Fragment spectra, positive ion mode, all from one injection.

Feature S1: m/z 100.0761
52.9205 24
55.0185 31 C3H3O+ (C2H7N lost)
55.0549 211 C4H7+ (CH3NO lost)
56.0503 29 C3H6N+ (C2H4O lost)
57.0456 26
57.0706 43 C4H9+ (HNCO lost)
58.0660 50 C3H8N+ (C2H2O lost)
72.0449 27 C3H6NO+ (C2H4 lost)
72.0814 44 C4H10N+ (CO lost)
73.0330 36
82.0294 23
82.0656 54 C5H8N+ (H2O lost)
83.0133 32
83.0247 47
83.0497 50 C5H7O+ (NH3 lost)
83.0859 205
93.9575 26
100.0760 999 C5H10NO+ (precursor)
Call: C5H10NO+; most likely C5H9NO as [M+H]+. No structure assigned. RT = 8.5 min

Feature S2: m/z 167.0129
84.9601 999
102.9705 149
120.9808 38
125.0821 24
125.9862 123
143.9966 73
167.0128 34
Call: Probably not a sample metabolite as such: calcium adduct ion, CaC5H7N2O2+. RT = 8.5 min

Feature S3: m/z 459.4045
55.0550 352 C4H7+
57.0341 60 C3H5O+
57.0706 735 C4H9+
67.0549 213 C5H7+
69.0703 538 C5H9+
71.0860 422 C5H11+
79.0554 76 C6H7+
81.0704 382 C6H9+
83.0860 380 C6H11+
85.1017 262 C6H13+
93.0702 80 C7H9+
95.0860 346 C7H11+
97.0658 68 C6H9O+
97.1016 234 C7H13+
107.0857 130 C8H11+
109.1014 73 C8H13+
111.1172 76 C8H15+
121.1012 129 C9H13+
125.0956 66 C8H13O+
135.1171 124 C10H15+
148.9419 62
177.1640 70 C13H21+
331.3381 74 C24H43+
339.6910 57
349.3460 283 C24H45O+
354.2778 63
441.3936 999 C27H53O4+ (H2O lost)
Call: Tentatively the lipid MG 24:0;O (C27H54O5, [M+H]+). RT = 8.5 min

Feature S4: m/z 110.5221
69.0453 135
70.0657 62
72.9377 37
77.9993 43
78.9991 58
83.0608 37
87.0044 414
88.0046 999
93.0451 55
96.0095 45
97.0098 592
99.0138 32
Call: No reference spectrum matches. No formula scored well. RT = 8.5 min

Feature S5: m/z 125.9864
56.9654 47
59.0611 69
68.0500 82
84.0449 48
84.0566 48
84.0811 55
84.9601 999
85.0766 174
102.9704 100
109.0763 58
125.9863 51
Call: Reads as inorganic or metal-containing ion. A better scan would help confirm this. RT = 8.6 min

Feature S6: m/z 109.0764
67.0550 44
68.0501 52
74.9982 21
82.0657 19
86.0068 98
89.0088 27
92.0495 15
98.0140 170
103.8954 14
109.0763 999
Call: The ion is C6H9N2+. RT = 8.6 min

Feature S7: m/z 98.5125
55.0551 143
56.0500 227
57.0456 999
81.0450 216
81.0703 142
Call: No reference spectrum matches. No formula scored well. RT = 8.6 min

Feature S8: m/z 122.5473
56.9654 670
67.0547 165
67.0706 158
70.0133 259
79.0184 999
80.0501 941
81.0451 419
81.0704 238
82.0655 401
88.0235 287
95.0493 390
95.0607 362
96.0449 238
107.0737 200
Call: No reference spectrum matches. No formula scored well. RT = 8.6 min

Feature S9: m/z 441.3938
55.0549 365 C4H7+
57.0342 149 C3H5O+
57.0705 279 C4H9+
67.0550 157 C5H7+
69.0704 526 C5H9+
71.0861 298 C5H11+
81.0704 202 C6H9+
83.0861 241 C6H11+
85.1016 56 C6H13+
93.0701 46 C7H9+
95.0859 189 C7H11+
97.0654 33 C6H9O+
97.1016 205 C7H13+
100.8929 35
107.0858 60 C8H11+
109.1014 67 C8H13+
111.1170 51 C8H15+
121.1014 44 C9H13+
135.1175 41 C10H15+
149.1325 31 C11H17+
177.1630 33 C13H21+
248.8989 31
349.3479 66 C24H45O+ (C3H8O3 lost)
411.1262 32
423.3843 77 C27H51O3+ (H2O lost)
441.3932 999 C27H53O4+ (precursor)
Call: Tentatively the lipid MG 24:1 (C27H52O4, [M+H]+). RT = 8.6 min

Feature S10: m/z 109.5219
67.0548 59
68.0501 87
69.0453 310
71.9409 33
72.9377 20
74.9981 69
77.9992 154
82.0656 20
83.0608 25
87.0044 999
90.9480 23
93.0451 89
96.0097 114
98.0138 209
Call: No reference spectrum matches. No formula scored well. RT = 8.6 min

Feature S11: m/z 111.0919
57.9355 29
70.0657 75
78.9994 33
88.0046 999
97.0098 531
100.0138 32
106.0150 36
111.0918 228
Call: The ion is C6H11N2+. A better scan would help confirm this. Much of the strong signal is not assigned to this ion. RT = 8.6 min

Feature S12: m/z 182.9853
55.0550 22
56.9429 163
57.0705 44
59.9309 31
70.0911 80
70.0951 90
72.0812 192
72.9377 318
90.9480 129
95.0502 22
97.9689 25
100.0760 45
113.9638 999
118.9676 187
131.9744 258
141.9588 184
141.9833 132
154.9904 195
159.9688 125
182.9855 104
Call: Reads as inorganic or metal-containing ion. RT = 8.6 min

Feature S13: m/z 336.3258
55.0549 636 C4H7+
57.0706 262 C4H9+
67.0548 527 C5H7+
69.0705 821 C5H9+
71.0859 49 C5H11+
79.0546 224 C6H7+
81.0703 993 C6H9+
81.9465 45
83.0860 431 C6H11+
91.0543 51 C7H7+
93.0701 232 C7H9+
95.0859 701 C7H11+
97.1015 410 C7H13+
105.0699 57 C8H9+
109.1015 370 C8H13+
111.0805 61 C7H11O+
111.1170 111 C8H15+
114.0918 168 C6H12NO+
119.0858 60 C9H11+
121.1010 220 C9H13+
123.1168 287 C9H15+
128.1067 57 C7H14NO+
129.8855 43
133.1008 102 C10H13+
135.0209 43
135.1164 164 C10H15+
143.1358 45
147.1173 55 C11H15+
149.1322 183 C11H17+
161.1328 51 C12H17+
224.1282 76
281.9502 48
301.2883 267 C22H37+ (H2O + NH3 lost)
319.2983 999 C22H39O+ (NH3 lost)
336.3250 564 C22H42NO+ (precursor)
Call: Tentatively the lipid FA 22:2 amide (C22H41NO, [M+H]+). RT = 8.6 min

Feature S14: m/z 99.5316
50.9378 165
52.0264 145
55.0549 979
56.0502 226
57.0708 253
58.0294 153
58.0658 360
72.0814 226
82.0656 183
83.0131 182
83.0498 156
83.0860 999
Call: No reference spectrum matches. No formula scored well. RT = 8.7 min

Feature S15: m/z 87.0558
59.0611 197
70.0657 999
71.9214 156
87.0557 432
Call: Ion formula probably C3H7N2O+. A better scan would help confirm this. RT = 8.7 min

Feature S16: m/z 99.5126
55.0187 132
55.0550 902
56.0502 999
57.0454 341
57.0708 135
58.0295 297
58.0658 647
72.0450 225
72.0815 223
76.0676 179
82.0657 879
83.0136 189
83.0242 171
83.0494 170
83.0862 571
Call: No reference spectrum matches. No formula scored well. RT = 8.7 min

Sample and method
Instrument: Q Exactive Plus
Sample: method: C18 reverse phase, positive mode, Q Exactive Plus; setting: city: Citrus Heights; material: backyard soil; extract: methanol/dichloromethane/ethyl acetate/acetonitrile 1:1:1:1; state: CA
Title: Universtiy of Oklahoma USA soils 2019
